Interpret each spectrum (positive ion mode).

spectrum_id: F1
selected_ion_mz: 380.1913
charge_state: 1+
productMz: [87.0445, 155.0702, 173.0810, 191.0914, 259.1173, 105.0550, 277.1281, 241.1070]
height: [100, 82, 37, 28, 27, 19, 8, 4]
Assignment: Likely CC(O)CC(=O)OC(C)CC(=O)OC(C)CC(=O)OC(C)CC(=O)O (C16H26O9, [M+NH4]+). Class: Carboxylic acids and derivatives. (p = 0.71). It comes off at 6.1 min.
Assigned peaks: 87.0445: C4H7O2+; 105.0550: C4H9O3+; 155.0702: C8H11O3+; 173.0810: C8H13O4+; 191.0914: C8H15O5+; 259.1173: C12H19O6+; 277.1281: C12H21O7+
Candidates for C16H26O9 [M+NH4]+, with the chance of each: 0.71 CC(O)CC(=O)OC(C)CC(=O)OC(C)CC(=O)OC(C)CC(=O)O; 0.29 not listed

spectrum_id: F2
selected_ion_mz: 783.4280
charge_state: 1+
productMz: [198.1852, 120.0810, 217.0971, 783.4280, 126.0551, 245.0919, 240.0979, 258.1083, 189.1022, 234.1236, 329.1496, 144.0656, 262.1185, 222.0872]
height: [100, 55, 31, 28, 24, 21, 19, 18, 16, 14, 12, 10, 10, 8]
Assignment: Fragments with one fitting formula: 144.0656 C6H10NO3+, 126.0551 C6H8NO2+, 120.0810 C8H10N+. Possible markers: 120.0810 (phenylalanine immonium). Formula: undetermined. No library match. It comes off at 6.5 min.

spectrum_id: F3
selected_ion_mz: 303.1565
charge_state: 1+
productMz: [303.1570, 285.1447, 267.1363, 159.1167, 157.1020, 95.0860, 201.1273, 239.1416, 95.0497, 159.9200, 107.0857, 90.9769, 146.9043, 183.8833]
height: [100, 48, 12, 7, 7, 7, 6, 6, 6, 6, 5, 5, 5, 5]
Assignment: Best ion formula, uncertain: C16H24NaO4+. It comes off at 6.7 min.

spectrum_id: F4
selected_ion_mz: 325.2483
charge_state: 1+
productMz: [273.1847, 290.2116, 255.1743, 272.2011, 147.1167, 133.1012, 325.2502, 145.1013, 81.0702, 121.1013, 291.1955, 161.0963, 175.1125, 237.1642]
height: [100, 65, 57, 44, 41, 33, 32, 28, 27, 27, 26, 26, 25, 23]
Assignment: Best ion formula, uncertain: C18H33N2O3+. This spectrum alone may not be enough to confirm it. (p = 0.60). It comes off at 6.7 min.
Assigned peaks: 81.0702: C6H9+; 121.1013: C9H13+; 133.1012: C10H13+; 145.1013: C11H13+; 147.1167: C11H15+; 161.0963: C11H13O+; 175.1125: C12H15O+; 272.2011: C18H26NO+ (2 H2O + NH3 lost); 290.2116: C18H28NO2+ (H2O + NH3 lost); 325.2502: precursor

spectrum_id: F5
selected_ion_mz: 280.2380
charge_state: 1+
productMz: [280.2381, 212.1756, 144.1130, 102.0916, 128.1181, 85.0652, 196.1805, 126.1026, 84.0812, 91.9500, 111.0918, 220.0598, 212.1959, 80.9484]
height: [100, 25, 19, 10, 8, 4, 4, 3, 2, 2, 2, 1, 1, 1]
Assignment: Ion C16H30N3O+, likely [M+H]+ of C16H29N3O; structure open. (p = 0.73). It comes off at 6.8 min.
Assigned peaks: 84.0812: C5H10N+; 85.0652: C5H9O+; 102.0916: C5H12NO+; 111.0918: C6H11N2+; 126.1026: C6H12N3+; 128.1181: C6H14N3+; 144.1130: C6H14N3O+; 196.1805: C11H22N3+ (C5H8O lost); 212.1756: C11H22N3O+ (C5H8 lost); 280.2381: precursor

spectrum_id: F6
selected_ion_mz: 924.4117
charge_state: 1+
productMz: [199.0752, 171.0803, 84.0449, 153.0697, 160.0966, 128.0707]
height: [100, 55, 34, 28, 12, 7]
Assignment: Fragments with one fitting formula: 160.0966 C7H14NO3+, 128.0707 C6H10NO2+, 84.0449 C4H6NO+. Possible markers: 84.0449 (glutamate or glutamine fragment). Formula: undetermined. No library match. It comes off at 6.8 min.

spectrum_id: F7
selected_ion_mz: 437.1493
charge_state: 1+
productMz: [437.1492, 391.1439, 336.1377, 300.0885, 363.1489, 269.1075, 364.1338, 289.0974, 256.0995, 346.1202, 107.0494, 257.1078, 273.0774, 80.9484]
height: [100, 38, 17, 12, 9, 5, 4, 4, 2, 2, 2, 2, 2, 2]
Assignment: Ion C27H21N2O4+, likely [M+H]+ of C27H20N2O4; structure open. (p = 0.86). It comes off at 6.9 min.
Assigned peaks: 107.0494: C7H7O+; 257.1078: C18H13N2+; 269.1075: C19H13N2+; 289.0974: C18H13N2O2+; 336.1377: C24H18NO+; 363.1489: C25H19N2O+ (C2H2O3 lost); 364.1338: C25H18NO2+ (C2H3NO2 lost); 391.1439: C26H19N2O2+ (CH2O2 lost); 437.1492: precursor

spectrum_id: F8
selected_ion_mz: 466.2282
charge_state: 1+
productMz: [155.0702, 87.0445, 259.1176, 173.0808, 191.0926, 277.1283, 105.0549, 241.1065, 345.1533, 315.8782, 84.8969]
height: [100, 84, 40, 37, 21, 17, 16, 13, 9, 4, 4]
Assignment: Likely CC(O)CC(=O)OC(C)CC(=O)OC(C)CC(=O)OC(C)CC(=O)OC(C)CC(=O)O (C20H32O11, [M+NH4]+). (p = 0.74). It comes off at 7.0 min.
Assigned peaks: 87.0445: C4H7O2+; 105.0549: C4H9O3+; 155.0702: C8H11O3+; 173.0808: C8H13O4+; 191.0926: C8H15O5+; 241.1065: C12H17O5+; 259.1176: C12H19O6+; 277.1283: C12H21O7+
Candidates for C20H32O11 [M+NH4]+, with the chance of each: 0.74 CC(O)CC(=O)OC(C)CC(=O)OC(C)CC(=O)OC(C)CC(=O)OC(C)CC(=O)O; 0.26 not listed

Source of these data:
Source given for the study: environmental samples
Instrument: Q Exactive
Preparation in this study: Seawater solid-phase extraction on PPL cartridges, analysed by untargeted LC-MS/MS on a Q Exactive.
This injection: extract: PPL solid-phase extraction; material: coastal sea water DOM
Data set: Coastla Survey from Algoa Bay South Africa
Tags: DOM, South Africa, Algoa Bay, Environmental Metabolomics, NTS
MassIVE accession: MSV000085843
